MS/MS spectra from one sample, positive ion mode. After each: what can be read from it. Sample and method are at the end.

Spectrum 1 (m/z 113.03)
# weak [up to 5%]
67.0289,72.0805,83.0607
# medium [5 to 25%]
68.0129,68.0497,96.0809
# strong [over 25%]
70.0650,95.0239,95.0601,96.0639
Small ions: 68.0497 C4H6N+. No formula scored well. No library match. Observed at 642 s.

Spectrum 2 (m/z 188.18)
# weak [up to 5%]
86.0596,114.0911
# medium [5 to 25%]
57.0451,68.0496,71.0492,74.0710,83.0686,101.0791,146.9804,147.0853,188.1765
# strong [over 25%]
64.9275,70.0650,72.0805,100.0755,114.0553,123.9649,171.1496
No formula scored well. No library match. Observed at 641 s.

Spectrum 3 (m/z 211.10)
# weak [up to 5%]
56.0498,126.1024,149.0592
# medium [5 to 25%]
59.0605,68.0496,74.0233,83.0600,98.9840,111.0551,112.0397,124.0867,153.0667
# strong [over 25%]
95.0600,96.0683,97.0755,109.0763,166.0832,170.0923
Small ions: 109.0763 C6H9N2+, 95.0600 C5H7N2+, 68.0496 C4H6N+. No formula scored well. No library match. Observed at 643 s.

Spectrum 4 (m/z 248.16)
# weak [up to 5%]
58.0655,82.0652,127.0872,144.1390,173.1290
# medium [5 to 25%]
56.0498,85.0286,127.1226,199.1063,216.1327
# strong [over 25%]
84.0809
Small ions: 85.0286 C4H5O2+, 84.0809 C5H10N+, 56.0498 C3H6N+. No formula scored well. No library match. Observed at 643 s.

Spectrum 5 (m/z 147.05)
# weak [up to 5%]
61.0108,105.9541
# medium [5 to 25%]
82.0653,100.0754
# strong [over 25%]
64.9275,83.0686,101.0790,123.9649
No formula scored well. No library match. Observed at 642 s.

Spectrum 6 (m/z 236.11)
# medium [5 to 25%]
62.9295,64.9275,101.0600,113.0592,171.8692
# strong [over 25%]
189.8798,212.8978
Likely inorganic or metal-containing ion. Observed at 641 s.

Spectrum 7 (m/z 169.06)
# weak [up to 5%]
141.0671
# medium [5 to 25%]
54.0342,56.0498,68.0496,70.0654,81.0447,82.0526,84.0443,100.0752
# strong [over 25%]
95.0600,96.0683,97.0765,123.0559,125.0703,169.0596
Small ions: 123.0559 C6H7N2O+, 97.0765 C5H9N2+, 95.0600 C5H7N2+. No formula scored well. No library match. Observed at 643 s.

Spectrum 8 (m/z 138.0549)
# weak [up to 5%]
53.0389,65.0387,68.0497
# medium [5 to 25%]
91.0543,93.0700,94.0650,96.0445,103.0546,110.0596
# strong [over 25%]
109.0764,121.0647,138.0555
Small ions: 96.0445 C5H6NO+, 94.0650 C6H8N+, 91.0543 C7H7+. No formula scored well. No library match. Observed at 642 s.

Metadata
Species: Homo sapiens
Acquired on: Q Exactive
This injection: smoking: NonSmoker; clinical group: resistant hypertension patients; extract: chloroform/methanol/water (1:3:1); material: urine; method: pHILIC, Q Exactive, positive mode MS/MS
Data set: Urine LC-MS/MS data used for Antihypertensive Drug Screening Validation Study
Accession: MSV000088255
